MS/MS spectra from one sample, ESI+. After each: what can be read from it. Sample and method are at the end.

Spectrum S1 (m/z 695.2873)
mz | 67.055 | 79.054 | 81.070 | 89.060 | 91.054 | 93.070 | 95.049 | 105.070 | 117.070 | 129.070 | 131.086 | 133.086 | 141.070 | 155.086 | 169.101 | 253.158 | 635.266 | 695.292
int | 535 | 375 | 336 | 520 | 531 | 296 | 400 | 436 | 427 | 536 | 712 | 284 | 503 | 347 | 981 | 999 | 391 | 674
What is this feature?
Best ion formula, uncertain: C32H48NaO15+. Another ion of the same compound would help confirm this. Retention 310 s.
Peak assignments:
  695.292 C32H48NaO15+ precursor
  635.266 C30H44NaO13+ (C2H4O2 lost)
  253.158 C18H21O+
  169.101 C13H13+
  155.086 C12H11+
  141.070 C11H9+
  131.086 C10H11+
  129.070 C10H9+
  117.070 C9H9+
  105.070 C8H9+
  95.049 C6H7O+
  93.070 C7H9+
  91.054 C7H7+
  89.060 C4H9O2+
  81.070 C6H9+
  79.054 C6H7+
  67.055 C5H7+

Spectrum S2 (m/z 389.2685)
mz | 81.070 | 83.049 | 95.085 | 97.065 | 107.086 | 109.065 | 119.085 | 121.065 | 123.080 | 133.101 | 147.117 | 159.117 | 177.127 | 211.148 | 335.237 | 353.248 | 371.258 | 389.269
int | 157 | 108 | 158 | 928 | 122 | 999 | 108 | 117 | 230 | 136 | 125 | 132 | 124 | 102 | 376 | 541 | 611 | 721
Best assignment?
[M+H]+ of C24H36O4; a weak lead is 12beta-Hydroxy-3-oxochol-4-en-24-oic Acid, CC(CCC(=O)O)C1CCC2C3CCC4=CC(=O)CCC4(C)C3CC(O)C12C or something close to it. Class: Steroids and steroid derivatives. Retention 312 s.
Chance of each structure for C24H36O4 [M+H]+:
  12beta-Hydroxy-3-oxochol-4-en-24-oic Acid, CC(CCC(=O)O)C1CCC2C3CCC4=CC(=O)CCC4(C)C3CC(O)C12C: 0.34
  7alpha-hydroxy-3-oxochol-4-en-24-oate, CC(CCC(=O)O)C1CCC2C3C(O)CC4=CC(=O)CCC4(C)C3CCC12C: 0.09
  CC(CCC(=O)O)C1CCC2C3CCC4=CC(=O)CCC4(C)C3(O)CCC12C: 0.06
  6beta-Hydroxy-3-oxochol-4-en-24-oic Acid, CC(CCC(=O)O)C1CCC2C3CC(O)C4=CC(=O)CCC4(C)C3CCC12C: 0.06
  other: 0.45
Peak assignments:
  389.269 C24H37O4+ precursor
  371.258 C24H35O3+ (H2O lost)
  353.248 C24H33O2+ (2 H2O lost)
  335.237 C24H31O+ (3 H2O lost)
  211.148 C16H19+
  177.127 C12H17O+
  159.117 C12H15+
  147.117 C11H15+
  123.080 C8H11O+
  121.065 C8H9O+
  119.085 C9H11+
  109.065 C7H9O+
  107.086 C8H11+
  97.065 C6H9O+
  95.085 C7H11+
  83.049 C5H7O+
  81.070 C6H9+

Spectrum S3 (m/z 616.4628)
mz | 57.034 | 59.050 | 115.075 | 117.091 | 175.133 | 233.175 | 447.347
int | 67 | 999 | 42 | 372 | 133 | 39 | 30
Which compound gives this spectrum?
[M+NH4]+ of C30H62O11, probably PPG (10), CC(O)COC(C)COC(C)COC(C)COC(C)COC(C)COC(C)COC(C)COC(C)COC(C)CO. Class: Organooxygen compounds. Retention 311 s.
Chance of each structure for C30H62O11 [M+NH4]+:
  PPG (10), CC(O)COC(C)COC(C)COC(C)COC(C)COC(C)COC(C)COC(C)COC(C)COC(C)CO: 0.81
  CC(O)COC(C)COC(C)COC(C)COC(C)COCC(C)OCC(C)OCC(C)OCC(C)OCC(C)O: 0.06
  other: 0.13
Peak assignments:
  175.133 C9H19O3+
  117.091 C6H13O2+
  115.075 C6H11O2+
  59.050 C3H7O+
  57.034 C3H5O+

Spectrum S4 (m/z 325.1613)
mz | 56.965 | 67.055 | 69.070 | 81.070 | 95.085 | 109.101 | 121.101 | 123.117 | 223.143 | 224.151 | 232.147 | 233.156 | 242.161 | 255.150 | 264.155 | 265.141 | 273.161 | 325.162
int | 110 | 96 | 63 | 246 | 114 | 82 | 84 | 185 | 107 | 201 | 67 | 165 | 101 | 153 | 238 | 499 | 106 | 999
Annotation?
Best ion formula, uncertain: C15H26NaO6+. Retention 310 s.
Peak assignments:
  325.162 C15H26NaO6+ precursor
  265.141 C13H22NaO4+ (C2H4O2 lost)
  123.117 C9H15+
  121.101 C9H13+
  109.101 C8H13+
  95.085 C7H11+
  81.070 C6H9+
  69.070 C5H9+
  67.055 C5H7+

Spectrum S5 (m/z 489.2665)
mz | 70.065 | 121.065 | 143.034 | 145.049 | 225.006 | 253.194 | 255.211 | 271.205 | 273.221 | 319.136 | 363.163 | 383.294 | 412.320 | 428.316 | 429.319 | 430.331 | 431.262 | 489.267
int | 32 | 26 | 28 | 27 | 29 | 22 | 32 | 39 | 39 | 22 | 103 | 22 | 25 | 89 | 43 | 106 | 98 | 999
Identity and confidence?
Small ions: 70.065 C4H8N+. No formula scored well. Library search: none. Retention 313 s.

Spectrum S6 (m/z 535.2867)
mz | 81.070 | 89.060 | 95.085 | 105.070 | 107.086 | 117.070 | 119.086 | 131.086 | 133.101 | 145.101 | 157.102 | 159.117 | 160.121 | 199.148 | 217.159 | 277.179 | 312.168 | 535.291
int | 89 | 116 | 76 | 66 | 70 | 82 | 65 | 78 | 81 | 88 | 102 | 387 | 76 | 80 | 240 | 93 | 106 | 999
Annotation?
Small ions: 159.117 C12H15+, 157.102 C12H13+, 145.101 C11H13+, 131.086 C10H11+, 119.086 C9H11+, 117.070 C9H9+, 107.086 C8H11+, 105.070 C8H9+, 95.085 C7H11+, 89.060 C4H9O2+, 81.070 C6H9+. No formula scored well. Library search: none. Retention 313 s.

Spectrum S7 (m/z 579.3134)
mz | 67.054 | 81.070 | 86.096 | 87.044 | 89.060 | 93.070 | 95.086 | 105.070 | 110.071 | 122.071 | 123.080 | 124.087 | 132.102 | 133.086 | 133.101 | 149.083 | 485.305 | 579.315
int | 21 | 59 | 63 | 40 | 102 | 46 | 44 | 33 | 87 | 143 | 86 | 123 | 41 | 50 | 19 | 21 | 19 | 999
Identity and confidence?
Small ions: 122.071 C6H8N3+, 110.071 C5H8N3+, 105.070 C8H9+, 95.086 C7H11+, 93.070 C7H9+, 89.060 C4H9O2+, 87.044 C4H7O2+, 86.096 C5H12N+, 81.070 C6H9+, 67.054 C5H7+. No formula scored well. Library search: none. Retention 314 s.

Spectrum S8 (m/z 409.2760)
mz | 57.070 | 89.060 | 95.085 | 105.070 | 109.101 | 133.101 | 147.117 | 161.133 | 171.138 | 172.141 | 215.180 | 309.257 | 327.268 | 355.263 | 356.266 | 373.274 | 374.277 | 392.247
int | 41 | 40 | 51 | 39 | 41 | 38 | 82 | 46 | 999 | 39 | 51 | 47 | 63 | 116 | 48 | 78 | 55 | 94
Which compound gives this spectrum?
Small ions: 147.117 C11H15+, 95.085 C7H11+. Ranked ion formulas (unconfirmed): C24H41O3S+ (82% of fragment height). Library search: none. Retention 311 s.

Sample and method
Species: Homo sapiens
Acquired on: Q Exactive
Study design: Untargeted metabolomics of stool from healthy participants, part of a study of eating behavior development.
Clinical group: healthy
Extract: ethanol-water (9:1)
Method: C18 RP-UHPLC, Q Exactive, positive mode
Material: stool
Title: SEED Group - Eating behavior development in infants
